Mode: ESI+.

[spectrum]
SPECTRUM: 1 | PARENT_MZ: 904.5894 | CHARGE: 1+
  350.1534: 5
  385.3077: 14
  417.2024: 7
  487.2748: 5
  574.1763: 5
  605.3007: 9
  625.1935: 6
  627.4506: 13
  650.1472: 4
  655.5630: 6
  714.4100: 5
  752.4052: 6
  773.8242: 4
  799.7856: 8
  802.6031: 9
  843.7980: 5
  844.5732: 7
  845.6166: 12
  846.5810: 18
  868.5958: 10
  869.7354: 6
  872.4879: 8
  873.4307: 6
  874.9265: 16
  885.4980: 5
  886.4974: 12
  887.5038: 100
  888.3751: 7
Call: Best ion formula, uncertain: C47H87NO13P+. This scan alone may not settle the call. Some main peaks are unassigned, so the spectrum may be mixed. It comes off at 1016 s.

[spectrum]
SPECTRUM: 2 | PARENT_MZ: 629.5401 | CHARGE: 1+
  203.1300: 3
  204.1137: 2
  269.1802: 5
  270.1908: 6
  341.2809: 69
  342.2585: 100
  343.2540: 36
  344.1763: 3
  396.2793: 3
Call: Best ion formula, uncertain: C41H71O4+. The selected precursor is its M+2 isotope peak. It comes off at 1018 s.

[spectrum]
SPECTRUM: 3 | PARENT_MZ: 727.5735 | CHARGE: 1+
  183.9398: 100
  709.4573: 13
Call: Best ion formula, uncertain: C41H80N2O6P+. This scan alone may not settle the call. Some main peaks are unassigned, so the spectrum may be mixed. It comes off at 1018 s.

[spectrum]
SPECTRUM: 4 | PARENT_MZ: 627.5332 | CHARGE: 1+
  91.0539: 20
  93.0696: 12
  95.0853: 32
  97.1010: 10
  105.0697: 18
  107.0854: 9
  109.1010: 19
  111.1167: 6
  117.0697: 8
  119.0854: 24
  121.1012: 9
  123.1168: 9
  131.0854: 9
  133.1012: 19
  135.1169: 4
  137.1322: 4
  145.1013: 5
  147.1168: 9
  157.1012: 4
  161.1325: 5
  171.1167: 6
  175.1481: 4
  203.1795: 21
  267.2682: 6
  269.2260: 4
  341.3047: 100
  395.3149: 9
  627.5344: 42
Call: Best ion formula, uncertain: C41H71O4+. It comes off at 1020 s.
Peak formulas, by exact mass: 91.0539 C7H7+ | 93.0696 C7H9+ | 95.0853 C7H11+ | 97.1010 C7H13+ | 105.0697 C8H9+ | 107.0854 C8H11+ | 109.1010 C8H13+ | 111.1167 C8H15+ | 117.0697 C9H9+ | 119.0854 C9H11+ | 121.1012 C9H13+ | 123.1168 C9H15+ | 131.0854 C10H11+ | 133.1012 C10H13+ | 135.1169 C10H15+ | 137.1322 C10H17+ | 145.1013 C11H13+ | 147.1168 C11H15+ | 161.1325 C12H17+ | 171.1167 C13H15+ | 175.1481 C13H19+ | 203.1795 C15H23+ | 267.2682 C18H35O+ | 269.2260 C20H29+ | 341.3047 C21H41O3+ | 395.3149 C24H43O4+ | 627.5344 precursor

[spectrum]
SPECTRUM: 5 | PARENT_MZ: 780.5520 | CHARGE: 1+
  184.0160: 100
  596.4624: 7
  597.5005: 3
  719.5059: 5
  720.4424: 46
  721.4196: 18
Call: A weak lead: PC 36:5, C44H78NO8P, [M+H]+. Estimated probability 0.68. It comes off at 1022 s.
Peak formulas, by exact mass: 184.0160 C7H7NO3P+

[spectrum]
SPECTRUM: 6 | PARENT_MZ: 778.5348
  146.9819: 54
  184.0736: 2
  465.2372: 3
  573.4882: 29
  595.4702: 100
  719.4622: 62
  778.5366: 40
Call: Best ion formula, uncertain: C42H78NNaO8P+. Likely class: Glycerophospholipids. Estimated probability 0.51. It comes off at 1028 s.
Peak formulas, by exact mass: 146.9819 C2H5NaO4P+ | 573.4882 C37H65O4+ | 719.4622 C39H69NaO8P+ loss of C3H9N | 778.5366 precursor

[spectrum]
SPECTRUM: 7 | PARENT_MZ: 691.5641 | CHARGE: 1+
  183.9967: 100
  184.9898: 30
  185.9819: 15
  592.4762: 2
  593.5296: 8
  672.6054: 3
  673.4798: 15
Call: Reads as inorganic or metal-containing ion. This scan alone may not settle the call. Estimated probability 0.78. It comes off at 1033 s.

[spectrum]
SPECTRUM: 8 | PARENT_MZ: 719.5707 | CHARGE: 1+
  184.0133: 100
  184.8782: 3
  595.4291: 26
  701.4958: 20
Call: A weak lead: SM 34:1;O3, C39H79N2O7P, [M+H]+. This scan alone may not settle the call. Estimated probability 0.60. It comes off at 1050 s.

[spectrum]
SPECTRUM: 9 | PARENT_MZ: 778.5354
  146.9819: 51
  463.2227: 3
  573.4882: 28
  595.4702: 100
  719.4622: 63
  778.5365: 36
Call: Best ion formula, uncertain: C42H78NNaO8P+. Likely class: Glycerophospholipids. Estimated probability 0.51. It comes off at 1053 s.
Peak formulas, by exact mass: 146.9819 C2H5NaO4P+ | 573.4882 C37H65O4+ | 719.4622 C39H69NaO8P+ loss of C3H9N | 778.5365 precursor

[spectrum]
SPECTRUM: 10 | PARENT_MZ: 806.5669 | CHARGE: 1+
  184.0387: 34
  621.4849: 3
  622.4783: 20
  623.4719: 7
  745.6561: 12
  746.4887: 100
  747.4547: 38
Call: Probably PC 38:6, C46H80NO8P, as [M+H]+. Estimated probability 0.80. It comes off at 1055 s.
Peak formulas, by exact mass: 184.0387 C11H6NO2+ | 622.4783 C33H69NO7P+ loss of C13H12O | 746.4887 C43H71O8P+•

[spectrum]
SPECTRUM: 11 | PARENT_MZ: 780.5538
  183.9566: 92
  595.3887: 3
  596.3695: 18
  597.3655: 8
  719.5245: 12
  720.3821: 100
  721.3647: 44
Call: Best ion formula, uncertain: C44H79NO8P+. Some main peaks are unassigned, so the spectrum may be mixed. It comes off at 1058 s.

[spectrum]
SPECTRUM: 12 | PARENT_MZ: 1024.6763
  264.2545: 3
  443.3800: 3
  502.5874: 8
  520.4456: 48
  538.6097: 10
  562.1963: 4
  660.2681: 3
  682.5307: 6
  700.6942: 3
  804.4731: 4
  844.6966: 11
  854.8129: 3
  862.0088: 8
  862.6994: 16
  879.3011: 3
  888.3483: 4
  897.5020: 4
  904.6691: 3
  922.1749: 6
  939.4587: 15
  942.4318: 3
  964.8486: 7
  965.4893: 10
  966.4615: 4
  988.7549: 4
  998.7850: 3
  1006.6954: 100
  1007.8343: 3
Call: Best ion formula, uncertain: C52H98NO18+. This scan alone may not settle the call. Some main peaks are unassigned, so the spectrum may be mixed. It comes off at 1067 s.

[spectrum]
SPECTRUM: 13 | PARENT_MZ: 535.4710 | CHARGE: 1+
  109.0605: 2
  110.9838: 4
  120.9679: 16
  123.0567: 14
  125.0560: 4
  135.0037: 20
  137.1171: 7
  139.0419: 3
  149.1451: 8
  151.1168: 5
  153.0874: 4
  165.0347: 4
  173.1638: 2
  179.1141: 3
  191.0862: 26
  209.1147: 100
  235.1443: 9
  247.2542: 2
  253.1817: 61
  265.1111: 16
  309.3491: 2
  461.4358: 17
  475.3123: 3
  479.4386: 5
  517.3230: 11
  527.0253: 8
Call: The ion is C34H63O4+. This scan alone may not settle the call. It comes off at 1078 s.

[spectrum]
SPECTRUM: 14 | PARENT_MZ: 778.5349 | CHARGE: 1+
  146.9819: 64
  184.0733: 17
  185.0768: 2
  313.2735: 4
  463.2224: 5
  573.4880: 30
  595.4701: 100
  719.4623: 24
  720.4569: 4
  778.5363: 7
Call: Best ion formula, uncertain: C42H78NNaO8P+. Likely class: Glycerophospholipids. Estimated probability 0.51. It comes off at 1078 s.
Peak formulas, by exact mass: 146.9819 C2H5NaO4P+ | 463.2224 C23H37NaO6P+ | 573.4880 C37H65O4+ | 719.4623 C39H69NaO8P+ loss of C3H9N | 778.5363 precursor

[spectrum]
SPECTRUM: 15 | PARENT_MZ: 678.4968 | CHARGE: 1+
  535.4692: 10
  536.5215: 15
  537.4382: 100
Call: A weak lead: PE 31:1, C36H70NO8P, [M+H]+. The selected precursor is its M+2 isotope peak. Estimated probability 0.50. It comes off at 1081 s.

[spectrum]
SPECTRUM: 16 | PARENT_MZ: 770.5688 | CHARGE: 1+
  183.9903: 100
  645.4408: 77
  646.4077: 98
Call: The ion is C43H81NO8P+. This scan alone may not settle the call. It comes off at 1089 s.

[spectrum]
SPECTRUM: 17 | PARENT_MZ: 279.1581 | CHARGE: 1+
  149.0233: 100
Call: C16H23O4+; most likely C16H22O4 as [M+H]+. No structure assigned. Likely class: Benzene and substituted derivatives. Estimated probability 0.81. It comes off at 1100 s.
Chance of each structure for C16H22O4 [M+H]+: Dibutyl phthalate, CCCCOC(=O)c1ccccc1C(=O)OCCCC (0.29) | Diisobutyl phthalate, CC(C)COC(=O)c1ccccc1C(=O)OCC(C)C (0.06) | Octyl hydrogen phthalate, CCCCCCCCOC(=O)c1ccccc1C(=O)O (0.05) | other (0.60)
Peak formulas, by exact mass: 149.0233 C8H5O3+ loss of C8H18O

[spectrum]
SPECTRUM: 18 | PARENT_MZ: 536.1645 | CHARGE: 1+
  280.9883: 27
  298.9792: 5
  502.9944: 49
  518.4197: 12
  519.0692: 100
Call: Reads as siloxane background ion. This scan alone may not settle the call. Estimated probability 0.93. It comes off at 1111 s.

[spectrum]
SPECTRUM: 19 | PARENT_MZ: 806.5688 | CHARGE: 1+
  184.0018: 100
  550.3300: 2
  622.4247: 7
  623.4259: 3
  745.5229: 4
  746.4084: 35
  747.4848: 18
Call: Best ion formula, uncertain: C46H81NO8P+. It comes off at 1113 s.

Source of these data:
Sample origin: Homo sapiens
Instrument: LTQ Velos ETD
Clinical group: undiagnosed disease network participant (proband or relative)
Method: LC-MS/MS lipidomics positive mode
Material: blood plasma
Study: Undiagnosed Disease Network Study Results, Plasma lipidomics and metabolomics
